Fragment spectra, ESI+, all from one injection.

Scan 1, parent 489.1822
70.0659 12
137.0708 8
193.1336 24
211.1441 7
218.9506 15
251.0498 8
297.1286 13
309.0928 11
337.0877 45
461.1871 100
Low-mass fragments fit 137.0708 C7H9N2O+. Ranked ion formulas (unconfirmed): C28H26FN2O5+ (79% of fragment height). Eluted at 57 s.

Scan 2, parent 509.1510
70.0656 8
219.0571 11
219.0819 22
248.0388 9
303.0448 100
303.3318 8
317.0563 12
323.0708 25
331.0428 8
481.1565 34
Precursor loses CO to 481.1565. Low-mass fragments fit 70.0656 C4H8N+. Eluted at 65 s.

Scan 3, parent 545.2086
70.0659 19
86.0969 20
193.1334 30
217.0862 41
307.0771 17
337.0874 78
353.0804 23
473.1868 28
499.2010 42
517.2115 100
Low-mass fragments fit 86.0969 C5H12N+. Eluted at 72 s.

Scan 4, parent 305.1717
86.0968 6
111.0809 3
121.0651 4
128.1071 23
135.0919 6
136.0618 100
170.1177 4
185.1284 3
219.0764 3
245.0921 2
Low-mass fragments fit 136.0618 C5H6N5+, 128.1071 C7H14NO+, 86.0968 C5H12N+. Ranked ion formulas (unconfirmed): C14H21N6O2+ (76% of fragment height). Eluted at 79 s.

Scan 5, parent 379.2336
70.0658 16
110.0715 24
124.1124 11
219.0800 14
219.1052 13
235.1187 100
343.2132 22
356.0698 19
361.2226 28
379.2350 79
Precursor loses 2 H2O to 343.2132. Low-mass fragments fit 124.1124 C8H14N+, 110.0715 C5H8N3+, 70.0658 C4H8N+. Eluted at 85 s.

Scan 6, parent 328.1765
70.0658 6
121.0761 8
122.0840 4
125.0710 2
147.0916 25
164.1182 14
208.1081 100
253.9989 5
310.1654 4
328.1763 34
Ranked ion formulas (unconfirmed): C17H22N5O2+ (66% of fragment height). If right, neutral C17H21N5O2, [M+H]+. If C17H22N5O2+: fragment formulas: 208.1081 C10H14N3O2+, 164.1182 C9H14N3+, 147.0916 C9H11N2+, 121.0761 C7H9N2+, 70.0658 C4H8N+. Eluted at 85 s.

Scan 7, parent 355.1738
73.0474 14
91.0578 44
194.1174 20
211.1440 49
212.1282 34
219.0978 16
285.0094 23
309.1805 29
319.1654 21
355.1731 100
Unassigned. Eluted at 89 s.

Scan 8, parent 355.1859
70.0658 40 C4H8N+
91.0580 39
97.0287 23 C5H5O2+
139.0865 22 C7H11N2O+
194.1181 33 C11H16NO2+
211.1440 100 C11H19N2O2+
212.1281 72 C11H18NO3+
285.0102 22
309.1805 57
319.1652 39 C17H23N2O4+ (2 H2O lost)
Ion C17H27N2O6+, likely [M+H]+ of C17H26N2O6; structure open. Eluted at 92 s.
Candidates for C17H26N2O6 [M+H]+, with the chance of each: 0.48 CC(C)CC1C(=O)N2CCCC2C2(O)OC(C(=O)O)(C(C)C)C(=O)N12; 0.52 other

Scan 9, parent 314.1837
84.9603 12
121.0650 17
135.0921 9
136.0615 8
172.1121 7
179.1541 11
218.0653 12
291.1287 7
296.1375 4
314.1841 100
Low-mass fragments fit 172.1121 C12H14N+, 135.0921 C8H11N2+, 121.0650 C8H9O+. Eluted at 93 s.

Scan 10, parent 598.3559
86.0606 26 C4H8NO+
86.0970 40 C5H12N+
143.0815 27 C6H11N2O2+
145.0973 59 C6H13N2O2+
171.0764 100 C7H11N2O3+
188.1032 15 C7H14N3O3+
284.1601 40 C11H20N6O3+•
343.0757 19 C11H13N5O8+•
344.0789 29
428.2514 29 C19H34N5O6+
Ion C27H48N7O8+, likely [M+H]+ of C27H47N7O8; structure open. Eluted at 97 s.

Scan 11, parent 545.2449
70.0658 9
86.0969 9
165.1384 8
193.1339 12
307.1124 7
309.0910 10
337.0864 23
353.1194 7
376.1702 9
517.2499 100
Low-mass fragments fit 86.0969 C5H12N+. Eluted at 98 s.

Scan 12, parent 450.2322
138.1277 9 C9H16N+
195.1493 10 C11H19N2O+
223.1443 6 C12H19N2O2+
266.1117 9 C10H17N3NaO4+
291.1428 11 C12H20N4NaO3+
303.3289 4
322.1738 6
337.1486 10 C13H22N4NaO5+
394.1689 14
450.2319 100 precursor
Tentative composition C19H33N5NaO6+. Another ion of the same compound would help confirm this. Eluted at 98 s.

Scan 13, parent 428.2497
70.0658 26 C4H8N+
86.0606 24 C4H8NO+
86.0969 51 C5H12N+
100.0762 13 C5H10NO+
143.0816 33 C6H11N2O2+
145.0972 73 C6H13N2O2+
171.0764 100 C7H11N2O3+
217.1217 23 C12H15N3O+•
258.1819 9 C12H24N3O3+
284.1612 25 C13H22N3O4+
Ion C19H34N5O6+, likely [M+H]+ of C19H33N5O6; structure open. Eluted at 98 s.

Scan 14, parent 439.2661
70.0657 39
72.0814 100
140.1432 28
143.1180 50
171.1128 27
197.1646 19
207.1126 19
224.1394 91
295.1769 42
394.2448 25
Precursor loses CH3NO to 394.2448. Low-mass fragments fit 171.1128 C8H15N2O2+, 143.1180 C7H15N2O+, 72.0814 C4H10N+, 70.0657 C4H8N+. Ranked ion formulas (unconfirmed): C20H35N6O5+ (85% of fragment height). Eluted at 100 s.

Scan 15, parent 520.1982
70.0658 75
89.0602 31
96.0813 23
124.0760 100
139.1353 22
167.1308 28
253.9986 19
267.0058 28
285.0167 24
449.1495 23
Low-mass fragments fit 124.0760 C7H10NO+, 96.0813 C6H10N+, 89.0602 C4H9O2+, 70.0658 C4H8N+. Eluted at 100 s.

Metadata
Organism or sample type: Staphylococcus
Instrument: Q Exactive HF
Preparation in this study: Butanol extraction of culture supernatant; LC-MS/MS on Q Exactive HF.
Medium: BHI
Project: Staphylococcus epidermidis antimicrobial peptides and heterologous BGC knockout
